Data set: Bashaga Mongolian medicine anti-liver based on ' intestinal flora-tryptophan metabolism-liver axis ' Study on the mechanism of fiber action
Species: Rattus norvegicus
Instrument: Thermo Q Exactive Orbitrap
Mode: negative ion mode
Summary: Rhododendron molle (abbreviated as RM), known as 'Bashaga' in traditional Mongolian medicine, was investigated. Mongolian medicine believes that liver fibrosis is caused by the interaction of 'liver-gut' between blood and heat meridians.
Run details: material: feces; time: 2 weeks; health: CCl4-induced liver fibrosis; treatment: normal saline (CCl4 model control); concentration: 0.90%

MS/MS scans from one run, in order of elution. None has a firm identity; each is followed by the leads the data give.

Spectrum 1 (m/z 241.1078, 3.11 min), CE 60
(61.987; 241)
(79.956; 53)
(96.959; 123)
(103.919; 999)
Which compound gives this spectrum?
Likely inorganic or metal-containing ion. (p = 0.80)

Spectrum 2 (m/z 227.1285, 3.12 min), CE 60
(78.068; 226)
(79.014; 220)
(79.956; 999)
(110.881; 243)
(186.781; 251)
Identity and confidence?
Ion formula probably C12H19O4-. This ion alone may not settle the call. Some main peaks are unassigned, so the spectrum may be mixed.

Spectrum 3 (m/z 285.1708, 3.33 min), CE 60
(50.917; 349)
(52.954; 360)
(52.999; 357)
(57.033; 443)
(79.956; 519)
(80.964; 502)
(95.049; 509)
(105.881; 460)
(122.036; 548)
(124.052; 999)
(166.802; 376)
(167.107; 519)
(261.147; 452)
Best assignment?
Ion formula probably C15H25O5-. Some main peaks are unassigned, so the spectrum may be mixed.

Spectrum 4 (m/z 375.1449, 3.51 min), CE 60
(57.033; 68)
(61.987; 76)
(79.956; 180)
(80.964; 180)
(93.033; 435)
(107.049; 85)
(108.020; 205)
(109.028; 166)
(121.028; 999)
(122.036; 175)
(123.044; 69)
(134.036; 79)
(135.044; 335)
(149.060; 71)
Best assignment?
Ion formula probably C20H23O7-. This ion alone may not settle the call.

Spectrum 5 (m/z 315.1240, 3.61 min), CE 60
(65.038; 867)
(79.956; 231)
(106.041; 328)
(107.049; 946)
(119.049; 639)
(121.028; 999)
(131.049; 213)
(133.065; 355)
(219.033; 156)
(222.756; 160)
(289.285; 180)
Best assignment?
The ion is C18H19O5-. Some main peaks are unassigned, so the spectrum may be mixed.

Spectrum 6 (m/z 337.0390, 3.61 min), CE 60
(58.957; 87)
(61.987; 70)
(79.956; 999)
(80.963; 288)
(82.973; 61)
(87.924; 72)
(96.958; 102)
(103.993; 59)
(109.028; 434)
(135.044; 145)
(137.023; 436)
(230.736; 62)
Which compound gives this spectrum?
Ion C15H13O7S-, likely [M-H]- of C15H14O7S; structure open.

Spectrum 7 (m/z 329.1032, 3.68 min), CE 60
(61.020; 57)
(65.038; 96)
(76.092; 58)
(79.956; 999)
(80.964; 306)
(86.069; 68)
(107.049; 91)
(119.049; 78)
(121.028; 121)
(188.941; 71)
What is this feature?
Ion formula probably C18H17O6-. This scan alone may not settle the call. Some main peaks are unassigned, so the spectrum may be mixed.

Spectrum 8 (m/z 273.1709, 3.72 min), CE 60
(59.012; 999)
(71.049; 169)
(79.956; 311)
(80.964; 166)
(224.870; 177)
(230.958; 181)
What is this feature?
Ion formula probably C14H25O5-. Some main peaks are unassigned, so the spectrum may be mixed.

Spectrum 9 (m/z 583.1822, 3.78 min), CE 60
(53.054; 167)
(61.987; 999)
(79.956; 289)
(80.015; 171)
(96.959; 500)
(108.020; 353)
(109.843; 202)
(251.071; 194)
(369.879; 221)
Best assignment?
Small ions: 108.020 C4H2N3O-, 80.015 C4H2NO-.

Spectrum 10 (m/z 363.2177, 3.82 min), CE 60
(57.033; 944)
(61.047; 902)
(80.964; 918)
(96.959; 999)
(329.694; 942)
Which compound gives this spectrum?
Ion formula probably C21H31O5-. Some main peaks are unassigned, so the spectrum may be mixed.

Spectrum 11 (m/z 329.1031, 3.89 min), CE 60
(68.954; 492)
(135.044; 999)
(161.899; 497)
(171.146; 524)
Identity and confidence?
Ion formula probably C18H17O6-. Some main peaks are unassigned, so the spectrum may be mixed.

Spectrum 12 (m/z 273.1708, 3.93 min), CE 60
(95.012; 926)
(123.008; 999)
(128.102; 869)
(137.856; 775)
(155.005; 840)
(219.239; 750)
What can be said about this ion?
Ion formula probably C14H25O5-. This scan alone may not settle the call. Some main peaks are unassigned, so the spectrum may be mixed.

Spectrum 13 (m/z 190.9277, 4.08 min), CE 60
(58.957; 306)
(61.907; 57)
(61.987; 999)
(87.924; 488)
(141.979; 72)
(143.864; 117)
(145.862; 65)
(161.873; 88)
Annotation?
Likely inorganic or metal-containing ion. (p = 0.80)

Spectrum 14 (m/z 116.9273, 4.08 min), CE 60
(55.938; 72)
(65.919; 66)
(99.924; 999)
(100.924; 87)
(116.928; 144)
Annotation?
Likely inorganic or metal-containing ion. (p = 0.65)

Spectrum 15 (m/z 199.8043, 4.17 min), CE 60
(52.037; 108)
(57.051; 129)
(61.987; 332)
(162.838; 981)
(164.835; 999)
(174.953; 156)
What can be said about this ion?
Likely inorganic or metal-containing ion. This scan alone may not settle the call. (p = 0.78)

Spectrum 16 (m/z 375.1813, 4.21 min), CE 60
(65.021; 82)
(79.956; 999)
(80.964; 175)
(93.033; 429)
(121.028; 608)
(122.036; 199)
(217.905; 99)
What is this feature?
Ion formula probably C21H27O6-.

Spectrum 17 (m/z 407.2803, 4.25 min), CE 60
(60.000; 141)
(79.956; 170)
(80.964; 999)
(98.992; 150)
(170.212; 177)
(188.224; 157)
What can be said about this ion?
Ion formula probably C24H39O5-. Some main peaks are unassigned, so the spectrum may be mixed.

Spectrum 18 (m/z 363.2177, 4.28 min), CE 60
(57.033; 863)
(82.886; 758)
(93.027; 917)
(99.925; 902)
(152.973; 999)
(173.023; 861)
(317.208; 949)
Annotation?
The ion is C21H31O5-. Some main peaks are unassigned, so the spectrum may be mixed.

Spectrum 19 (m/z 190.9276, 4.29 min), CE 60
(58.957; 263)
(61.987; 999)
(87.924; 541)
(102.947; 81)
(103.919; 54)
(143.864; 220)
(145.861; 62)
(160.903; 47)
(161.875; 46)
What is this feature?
Likely inorganic or metal-containing ion. (p = 0.80)

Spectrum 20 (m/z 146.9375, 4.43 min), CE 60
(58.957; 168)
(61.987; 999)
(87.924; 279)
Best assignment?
Likely inorganic or metal-containing ion. (p = 0.80)

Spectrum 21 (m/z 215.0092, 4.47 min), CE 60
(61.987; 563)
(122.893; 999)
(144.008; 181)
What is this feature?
Likely inorganic or metal-containing ion. (p = 0.80) The spectrum may be mixed.

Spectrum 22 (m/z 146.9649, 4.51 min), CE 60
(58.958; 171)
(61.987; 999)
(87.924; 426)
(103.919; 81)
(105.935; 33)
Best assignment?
Likely inorganic or metal-containing ion. (p = 0.80) The spectrum may be mixed.

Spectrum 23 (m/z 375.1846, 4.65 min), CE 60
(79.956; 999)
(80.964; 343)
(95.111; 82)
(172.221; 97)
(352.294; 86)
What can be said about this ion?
Ion formula probably C18H31O6S-. This scan alone may not settle the call.

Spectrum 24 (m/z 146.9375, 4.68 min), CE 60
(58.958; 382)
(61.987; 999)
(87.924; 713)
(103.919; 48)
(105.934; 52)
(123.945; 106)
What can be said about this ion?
Likely inorganic or metal-containing ion. (p = 0.80)

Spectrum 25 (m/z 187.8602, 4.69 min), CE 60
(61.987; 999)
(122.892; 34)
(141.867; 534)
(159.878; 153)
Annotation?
Likely inorganic or metal-containing ion. (p = 0.80)

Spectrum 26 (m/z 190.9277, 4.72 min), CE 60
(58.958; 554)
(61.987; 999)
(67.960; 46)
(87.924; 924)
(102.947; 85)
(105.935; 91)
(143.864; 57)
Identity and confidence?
Likely inorganic or metal-containing ion. (p = 0.80)

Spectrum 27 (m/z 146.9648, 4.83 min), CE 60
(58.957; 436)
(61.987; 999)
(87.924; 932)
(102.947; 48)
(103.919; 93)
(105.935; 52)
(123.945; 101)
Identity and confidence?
Likely inorganic or metal-containing ion. (p = 0.80) The spectrum may be mixed.

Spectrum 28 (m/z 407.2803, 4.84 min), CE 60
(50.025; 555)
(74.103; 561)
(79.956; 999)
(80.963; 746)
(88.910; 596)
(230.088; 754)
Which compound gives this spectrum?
Ion formula probably C24H39O5-. Some main peaks are unassigned, so the spectrum may be mixed.

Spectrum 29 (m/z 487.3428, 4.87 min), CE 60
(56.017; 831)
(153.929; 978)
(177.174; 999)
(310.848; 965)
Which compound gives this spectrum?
Ion formula probably C30H47O5-. Some main peaks are unassigned, so the spectrum may be mixed.
